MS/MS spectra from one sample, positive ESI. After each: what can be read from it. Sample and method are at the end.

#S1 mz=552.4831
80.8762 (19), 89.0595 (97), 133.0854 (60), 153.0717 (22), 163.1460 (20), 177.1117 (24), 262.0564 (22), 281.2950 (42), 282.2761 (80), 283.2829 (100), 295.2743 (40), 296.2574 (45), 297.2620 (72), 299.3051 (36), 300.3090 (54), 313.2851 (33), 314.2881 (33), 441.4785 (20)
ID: Ion formula probably C30H66NO7+. Some main peaks are unassigned, so the spectrum may be mixed. Elutes at 712 s.

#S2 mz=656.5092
51.9298 (6), 67.0540 (6) C5H7+, 81.0693 (6) C6H9+, 95.0850 (10) C7H11+, 109.1007 (43) C8H13+, 119.0851 (6) C9H11+, 123.1164 (5) C9H15+, 155.1057 (17) C9H15O2+, 173.1167 (42) C9H17O3+, 239.2367 (7) C16H31O+, 383.2411 (92) C21H35O6+, 453.3002 (6), 453.3611 (6), 467.3717 (100) C28H51O5+, 544.1968 (7), 557.0950 (4), 579.4979 (6) C36H67O5+ loss of CH3NO3, 600.2562 (8)
ID: Ion formula probably C37H70NO8+. Elutes at 714 s.

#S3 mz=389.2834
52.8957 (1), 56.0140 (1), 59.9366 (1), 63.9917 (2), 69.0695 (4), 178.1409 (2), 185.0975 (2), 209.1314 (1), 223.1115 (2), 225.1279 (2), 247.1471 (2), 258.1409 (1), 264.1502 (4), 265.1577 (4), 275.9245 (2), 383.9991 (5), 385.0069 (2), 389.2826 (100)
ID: Ion formula probably C28H37O+. This scan alone may not settle the call. Elutes at 715 s.

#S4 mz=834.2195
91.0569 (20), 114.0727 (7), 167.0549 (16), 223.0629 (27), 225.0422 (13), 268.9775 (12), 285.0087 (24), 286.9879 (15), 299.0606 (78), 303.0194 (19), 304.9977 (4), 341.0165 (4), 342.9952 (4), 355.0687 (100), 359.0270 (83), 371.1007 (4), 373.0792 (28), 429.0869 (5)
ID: Likely siloxane background ion. Confidence 0.95. Elutes at 719 s.

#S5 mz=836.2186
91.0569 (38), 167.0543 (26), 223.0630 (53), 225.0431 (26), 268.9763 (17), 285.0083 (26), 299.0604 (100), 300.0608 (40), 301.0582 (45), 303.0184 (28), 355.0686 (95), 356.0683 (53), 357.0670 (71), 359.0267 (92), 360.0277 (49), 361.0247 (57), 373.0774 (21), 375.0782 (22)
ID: Likely siloxane background ion. Confidence 0.95. Elutes at 721 s.

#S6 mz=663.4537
55.0289 (4), 439.2025 (16) C26H32O4P+, 495.2640 (100) C30H40O4P+, 551.3264 (42) C34H48O4P+, 607.3914 (7), 663.4629 (10)
ID: Likely Tris(2,4-di-tert-butylphenyl)phosphate, CC(C)(C)c1ccc(OP(=O)(Oc2ccc(C(C)(C)C)cc2C(C)(C)C)Oc2ccc(C(C)(C)C)cc2C(C)(C)C)c(C(C)(C)C)c1 (C42H63O4P, [M+H]+). Class: Organic phosphoric acids and derivatives. Confidence 0.79. Elutes at 722 s.
Structure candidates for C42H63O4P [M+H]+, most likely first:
  Tris(2,4-di-tert-butylphenyl)phosphate, CC(C)(C)c1ccc(OP(=O)(Oc2ccc(C(C)(C)C)cc2C(C)(C)C)Oc2ccc(C(C)(C)C)cc2C(C)(C)C)c(C(C)(C)C)c1, p=79%
  tris(3,5-ditert-butylphenyl) phosphate, CC(C)(C)c1cc(OP(=O)(Oc2cc(C(C)(C)C)cc(C(C)(C)C)c2)Oc2cc(C(C)(C)C)cc(C(C)(C)C)c2)cc(C(C)(C)C)c1, p=4%
  something else, p=17%

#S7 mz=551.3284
55.0295 (5), 282.2782 (7), 295.2742 (4), 296.2580 (8), 299.3064 (4), 313.2848 (5), 327.0767 (3), 383.1395 (28) C22H24O4P+, 439.2019 (73) C26H32O4P+, 495.2645 (100) C30H40O4P+ loss of C4H8, 551.3239 (3) C34H48O4P+ (precursor)
ID: Tentatively bis(2,4-ditert-butylphenyl) phenyl phosphate, CC(C)(C)c1ccc(OP(=O)(Oc2ccccc2)Oc2ccc(C(C)(C)C)cc2C(C)(C)C)c(C(C)(C)C)c1 (C34H47O4P, [M+H]+). Class: Organic phosphoric acids and derivatives. Confidence 0.54. Elutes at 723 s.
Structure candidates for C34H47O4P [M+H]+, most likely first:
  bis(2,4-ditert-butylphenyl) phenyl phosphate, CC(C)(C)c1ccc(OP(=O)(Oc2ccccc2)Oc2ccc(C(C)(C)C)cc2C(C)(C)C)c(C(C)(C)C)c1, p=54%
  something else, p=46%

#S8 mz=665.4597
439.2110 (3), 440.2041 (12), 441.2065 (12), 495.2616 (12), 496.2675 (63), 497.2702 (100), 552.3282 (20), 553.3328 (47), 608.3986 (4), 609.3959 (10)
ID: Ion formula probably C42H64O4P+. The selected precursor is its M+2 isotope peak. Elutes at 727 s.

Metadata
Source given for the study: environmental samples
MS platform: LTQ Orbitrap Elite
Preparation in this study: Seawater dissolved organic matter extracted by PPL solid-phase extraction; DDA LC-MS/MS in positive mode on an LTQ Orbitrap Elite.
Material: seawater dissolved organic matter
Setting: coastal pier, diel sampling
Method: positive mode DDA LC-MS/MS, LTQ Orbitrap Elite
Extract: PPL solid-phase extraction
Dataset: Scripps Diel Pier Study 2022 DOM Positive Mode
